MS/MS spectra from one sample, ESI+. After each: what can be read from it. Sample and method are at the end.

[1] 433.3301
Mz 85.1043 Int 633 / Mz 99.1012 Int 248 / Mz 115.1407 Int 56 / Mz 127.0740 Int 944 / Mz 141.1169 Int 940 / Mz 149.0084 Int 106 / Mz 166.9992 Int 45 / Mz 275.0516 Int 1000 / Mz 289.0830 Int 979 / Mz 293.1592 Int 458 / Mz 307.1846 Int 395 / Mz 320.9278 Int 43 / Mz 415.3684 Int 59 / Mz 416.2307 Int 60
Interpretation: Ion formula probably C27H45O4+. This scan alone may not settle the call. Some main peaks are unassigned, so the spectrum may be mixed. Retention 14.2 min.

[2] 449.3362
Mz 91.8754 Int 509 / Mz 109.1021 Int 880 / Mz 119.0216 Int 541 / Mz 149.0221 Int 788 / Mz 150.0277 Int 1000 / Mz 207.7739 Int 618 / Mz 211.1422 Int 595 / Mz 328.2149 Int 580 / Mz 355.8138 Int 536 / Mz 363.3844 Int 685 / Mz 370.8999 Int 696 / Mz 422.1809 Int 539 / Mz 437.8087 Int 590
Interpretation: Ion formula probably C26H45N2O4+. This scan alone may not settle the call. Retention 14.2 min.

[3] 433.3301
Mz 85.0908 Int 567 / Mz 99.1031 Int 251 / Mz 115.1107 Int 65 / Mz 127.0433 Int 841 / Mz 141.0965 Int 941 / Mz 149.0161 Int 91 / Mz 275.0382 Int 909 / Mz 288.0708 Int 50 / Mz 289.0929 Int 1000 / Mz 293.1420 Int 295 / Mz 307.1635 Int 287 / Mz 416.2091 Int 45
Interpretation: Ion formula probably C27H45O4+. This scan alone may not settle the call. Some main peaks are unassigned, so the spectrum may be mixed. Retention 14.3 min.

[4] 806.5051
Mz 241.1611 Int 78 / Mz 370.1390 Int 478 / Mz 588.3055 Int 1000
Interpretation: Ion C48H69N3NaO6+, likely [M+Na]+ of C48H69N3O6; structure open. Class: Benzene and substituted derivatives. This scan alone may not settle the call. Confidence 0.75. Retention 14.4 min.
Candidates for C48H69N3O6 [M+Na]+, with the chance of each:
- Irganox 3114, CC(C)(C)c1cc(Cn2c(=O)n(Cc3cc(C(C)(C)C)c(O)c(C(C)(C)C)c3)c(=O)n(Cc3cc(C(C)(C)C)c(O)c(C(C)(C)C)c3)c2=O)cc(C(C)(C)C)c1O, p=30%
- other, p=70%
Fragment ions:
- 370.1390 C19H20N3O5+

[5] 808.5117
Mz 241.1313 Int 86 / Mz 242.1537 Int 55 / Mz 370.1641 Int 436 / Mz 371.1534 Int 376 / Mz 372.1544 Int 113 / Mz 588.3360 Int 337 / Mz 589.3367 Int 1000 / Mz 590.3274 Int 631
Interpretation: Ion formula probably C48H69N3NaO6+. The selected precursor is its M+2 isotope peak. Confidence 0.70. Retention 14.5 min.

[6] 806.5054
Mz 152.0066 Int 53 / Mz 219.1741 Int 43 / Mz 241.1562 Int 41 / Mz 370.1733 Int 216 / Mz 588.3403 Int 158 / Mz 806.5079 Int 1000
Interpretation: [M+Na]+ of C48H69N3O6; a weak lead is CC(C)Cc1cc(Cn2c(=O)n(Cc3cc(CC(C)C)c(O)c(C(C)(C)C)c3)c(=O)n(Cc3cc(CC(C)C)c(O)c(C(C)(C)C)c3)c2=O)cc(C(C)(C)C)c1O or something close to it. Class: Benzene and substituted derivatives. Confidence 0.51. Retention 14.5 min.
Candidates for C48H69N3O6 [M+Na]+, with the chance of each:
- Irganox 3114, CC(C)(C)c1cc(Cn2c(=O)n(Cc3cc(C(C)(C)C)c(O)c(C(C)(C)C)c3)c(=O)n(Cc3cc(C(C)(C)C)c(O)c(C(C)(C)C)c3)c2=O)cc(C(C)(C)C)c1O, p=30%
- CC(C)Cc1cc(Cn2c(=O)n(Cc3cc(CC(C)C)c(O)c(C(C)(C)C)c3)c(=O)n(Cc3cc(CC(C)C)c(O)c(C(C)(C)C)c3)c2=O)cc(C(C)(C)C)c1O, p=3%
- other, p=67%
Fragment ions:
- 152.0066 C3H3N3NaO3+
- 219.1741 C15H23O+
- 241.1562 C15H22NaO+
- 370.1733 C18H25N3NaO4+
- 588.3403 C33H47N3NaO5+
- 806.5079 C48H69N3NaO6+ (precursor)

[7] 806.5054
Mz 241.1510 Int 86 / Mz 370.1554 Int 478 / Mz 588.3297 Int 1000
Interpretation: Ion C48H69N3NaO6+, likely [M+Na]+ of C48H69N3O6; structure open. Class: Benzene and substituted derivatives. This scan alone may not settle the call. Confidence 0.75. Retention 14.5 min.
Candidates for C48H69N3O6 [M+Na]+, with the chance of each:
- Irganox 3114, CC(C)(C)c1cc(Cn2c(=O)n(Cc3cc(C(C)(C)C)c(O)c(C(C)(C)C)c3)c(=O)n(Cc3cc(C(C)(C)C)c(O)c(C(C)(C)C)c3)c2=O)cc(C(C)(C)C)c1O, p=30%
- other, p=70%
Fragment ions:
- 241.1510 C10H22N2NaO3+

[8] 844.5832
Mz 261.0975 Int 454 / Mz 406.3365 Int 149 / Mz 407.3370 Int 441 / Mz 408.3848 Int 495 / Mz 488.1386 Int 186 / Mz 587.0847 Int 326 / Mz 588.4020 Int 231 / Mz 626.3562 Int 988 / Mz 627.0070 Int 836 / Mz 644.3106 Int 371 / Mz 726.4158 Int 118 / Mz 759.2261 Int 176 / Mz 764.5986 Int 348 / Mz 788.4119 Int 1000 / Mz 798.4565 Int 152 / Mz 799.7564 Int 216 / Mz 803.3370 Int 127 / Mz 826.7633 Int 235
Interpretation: Ion formula probably C49H83NO8P+. This scan alone may not settle the call. Retention 14.6 min.

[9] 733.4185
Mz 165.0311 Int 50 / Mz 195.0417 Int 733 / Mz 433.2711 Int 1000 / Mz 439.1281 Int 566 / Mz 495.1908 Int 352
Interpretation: Ranked ion formulas (unconfirmed): C37H67O10P2+, score 0.36; C42H63NaO7P+, score 0.09. Retention 14.6 min.

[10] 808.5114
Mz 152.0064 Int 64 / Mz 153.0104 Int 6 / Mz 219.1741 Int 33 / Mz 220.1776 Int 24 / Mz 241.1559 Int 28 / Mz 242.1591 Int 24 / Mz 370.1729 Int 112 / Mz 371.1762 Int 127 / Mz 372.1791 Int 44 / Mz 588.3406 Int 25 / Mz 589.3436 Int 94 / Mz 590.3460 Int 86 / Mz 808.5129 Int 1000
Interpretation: Ion formula probably C48H69N3NaO6+. The selected precursor is its M+2 isotope peak. Confidence 0.66. Retention 14.6 min.

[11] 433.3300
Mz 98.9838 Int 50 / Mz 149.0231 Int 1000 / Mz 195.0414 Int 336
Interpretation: Ion formula probably C27H45O4+. Confidence 0.63. Retention 14.6 min.
Fragment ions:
- 149.0231 C8H5O3+

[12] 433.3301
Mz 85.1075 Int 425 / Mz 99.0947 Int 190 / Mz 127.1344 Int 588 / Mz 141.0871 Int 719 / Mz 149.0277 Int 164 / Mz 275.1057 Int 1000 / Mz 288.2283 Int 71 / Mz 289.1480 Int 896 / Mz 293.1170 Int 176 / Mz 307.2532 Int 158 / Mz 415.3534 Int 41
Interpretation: Ion formula probably C27H45O4+. This scan alone may not settle the call. Some main peaks are unassigned, so the spectrum may be mixed. Retention 14.8 min.

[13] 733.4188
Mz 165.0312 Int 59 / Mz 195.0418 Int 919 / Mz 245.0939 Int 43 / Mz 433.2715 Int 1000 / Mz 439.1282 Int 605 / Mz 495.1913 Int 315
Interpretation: Ranked ion formulas (unconfirmed): C37H67O10P2+, score 0.21. Retention 14.9 min.

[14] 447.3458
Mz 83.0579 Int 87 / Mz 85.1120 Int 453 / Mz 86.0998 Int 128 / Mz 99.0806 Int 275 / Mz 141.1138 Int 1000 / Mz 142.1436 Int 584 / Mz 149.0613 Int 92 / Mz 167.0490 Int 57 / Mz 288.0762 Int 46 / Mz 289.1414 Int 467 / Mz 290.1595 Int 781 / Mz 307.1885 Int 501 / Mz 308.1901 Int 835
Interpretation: Ion formula probably C28H47O4+. This scan alone may not settle the call. Some main peaks are unassigned, so the spectrum may be mixed. Retention 14.9 min.

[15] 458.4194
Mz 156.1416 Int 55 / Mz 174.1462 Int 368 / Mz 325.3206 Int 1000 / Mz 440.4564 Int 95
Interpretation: Ion formula probably C27H56NO4+. This scan alone may not settle the call. Retention 15.0 min.

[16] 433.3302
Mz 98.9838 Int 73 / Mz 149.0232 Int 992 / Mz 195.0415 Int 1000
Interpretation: Ion formula probably C27H45O4+. Retention 15.0 min.

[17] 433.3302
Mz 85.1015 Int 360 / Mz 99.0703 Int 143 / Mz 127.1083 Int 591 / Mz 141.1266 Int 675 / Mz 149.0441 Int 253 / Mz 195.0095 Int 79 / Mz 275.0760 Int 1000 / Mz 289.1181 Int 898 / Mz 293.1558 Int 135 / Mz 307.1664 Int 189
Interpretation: Ion formula probably C27H45O4+. This scan alone may not settle the call. Some main peaks are unassigned, so the spectrum may be mixed. Retention 15.0 min.

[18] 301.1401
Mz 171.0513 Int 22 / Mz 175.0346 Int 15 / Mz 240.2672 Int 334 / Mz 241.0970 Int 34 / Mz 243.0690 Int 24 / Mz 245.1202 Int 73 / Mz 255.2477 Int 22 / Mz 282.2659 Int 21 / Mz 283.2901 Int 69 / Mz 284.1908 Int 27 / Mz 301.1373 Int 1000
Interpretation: Ion formula probably C16H22NaO4+. This scan alone may not settle the call. Retention 15.0 min.

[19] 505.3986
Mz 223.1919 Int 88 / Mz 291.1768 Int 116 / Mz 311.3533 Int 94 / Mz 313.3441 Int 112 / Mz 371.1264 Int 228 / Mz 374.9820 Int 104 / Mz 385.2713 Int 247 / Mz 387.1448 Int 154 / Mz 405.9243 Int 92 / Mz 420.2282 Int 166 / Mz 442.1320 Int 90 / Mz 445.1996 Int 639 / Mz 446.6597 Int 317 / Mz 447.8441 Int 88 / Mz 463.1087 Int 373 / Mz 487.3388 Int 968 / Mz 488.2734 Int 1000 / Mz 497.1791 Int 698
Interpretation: Ion formula probably C30H53N2O4+. This scan alone may not settle the call. Some main peaks are unassigned, so the spectrum may be mixed. Retention 15.2 min.

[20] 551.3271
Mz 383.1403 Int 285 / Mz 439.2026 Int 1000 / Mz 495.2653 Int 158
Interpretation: [M+H]+ of C34H47O4P; best candidate, uncertain: bis(2,4-ditert-butylphenyl) phenyl phosphate, CC(C)(C)c1ccc(OP(=O)(Oc2ccccc2)Oc2ccc(C(C)(C)C)cc2C(C)(C)C)c(C(C)(C)C)c1. Class: Organic phosphoric acids and derivatives. Confidence 0.55. Retention 15.2 min.
Candidates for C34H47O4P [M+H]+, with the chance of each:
- bis(2,4-ditert-butylphenyl) phenyl phosphate, CC(C)(C)c1ccc(OP(=O)(Oc2ccccc2)Oc2ccc(C(C)(C)C)cc2C(C)(C)C)c(C(C)(C)C)c1, p=55%
- other, p=45%
Fragment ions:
- 383.1403 C22H24O4P+ (loss of C12H24)
- 439.2026 C26H32O4P+ (loss of C8H16)
- 495.2653 C30H40O4P+ (loss of C4H8)

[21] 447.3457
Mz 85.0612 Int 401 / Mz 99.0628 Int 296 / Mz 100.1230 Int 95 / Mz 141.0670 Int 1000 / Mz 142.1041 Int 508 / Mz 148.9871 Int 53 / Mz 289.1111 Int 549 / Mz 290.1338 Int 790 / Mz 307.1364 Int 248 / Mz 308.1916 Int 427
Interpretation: Ion formula probably C28H47O4+. This scan alone may not settle the call. Some main peaks are unassigned, so the spectrum may be mixed. Retention 15.3 min.

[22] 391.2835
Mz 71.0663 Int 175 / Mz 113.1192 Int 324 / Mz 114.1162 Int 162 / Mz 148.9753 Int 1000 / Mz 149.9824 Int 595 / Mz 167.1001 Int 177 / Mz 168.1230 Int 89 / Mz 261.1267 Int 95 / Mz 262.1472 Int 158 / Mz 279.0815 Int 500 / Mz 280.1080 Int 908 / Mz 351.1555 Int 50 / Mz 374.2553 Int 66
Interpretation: Ion formula probably C24H39O4+. This scan alone may not settle the call. Some main peaks are unassigned, so the spectrum may be mixed. Retention 15.3 min.

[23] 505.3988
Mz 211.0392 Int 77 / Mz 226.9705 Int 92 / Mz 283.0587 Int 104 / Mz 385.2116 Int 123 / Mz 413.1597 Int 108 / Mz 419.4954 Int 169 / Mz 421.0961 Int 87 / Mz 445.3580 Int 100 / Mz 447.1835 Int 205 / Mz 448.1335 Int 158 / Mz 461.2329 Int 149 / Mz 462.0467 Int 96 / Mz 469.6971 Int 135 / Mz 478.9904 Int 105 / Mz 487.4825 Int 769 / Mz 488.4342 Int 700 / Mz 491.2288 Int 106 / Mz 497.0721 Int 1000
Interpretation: Ion formula probably C30H53N2O4+. This scan alone may not settle the call. Some main peaks are unassigned, so the spectrum may be mixed. Retention 15.4 min.

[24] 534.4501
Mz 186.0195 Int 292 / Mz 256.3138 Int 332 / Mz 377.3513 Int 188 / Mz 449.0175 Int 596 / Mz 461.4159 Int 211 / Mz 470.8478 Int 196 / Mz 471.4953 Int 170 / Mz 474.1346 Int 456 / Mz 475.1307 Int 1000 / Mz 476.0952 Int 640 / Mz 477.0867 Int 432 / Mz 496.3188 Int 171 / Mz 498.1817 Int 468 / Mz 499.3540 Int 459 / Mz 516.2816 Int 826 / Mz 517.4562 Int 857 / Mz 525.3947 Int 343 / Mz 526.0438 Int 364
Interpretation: Ion formula probably C33H60NO4+. This scan alone may not settle the call. Some main peaks are unassigned, so the spectrum may be mixed. Retention 15.5 min.

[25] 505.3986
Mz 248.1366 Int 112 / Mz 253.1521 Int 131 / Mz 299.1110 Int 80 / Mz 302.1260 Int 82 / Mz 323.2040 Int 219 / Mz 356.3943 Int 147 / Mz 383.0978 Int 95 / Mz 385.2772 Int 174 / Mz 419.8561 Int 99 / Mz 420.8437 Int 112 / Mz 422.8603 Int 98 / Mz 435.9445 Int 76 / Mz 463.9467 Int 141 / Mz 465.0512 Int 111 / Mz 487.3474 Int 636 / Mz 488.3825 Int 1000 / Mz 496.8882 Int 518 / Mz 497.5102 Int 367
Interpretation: Ion formula probably C30H53N2O4+. This scan alone may not settle the call. Some main peaks are unassigned, so the spectrum may be mixed. Retention 15.5 min.

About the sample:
Instrument: LTQ Velos ETD
Method: lipidomics LC-MS/MS positive mode
Run type: pooled QC
Study: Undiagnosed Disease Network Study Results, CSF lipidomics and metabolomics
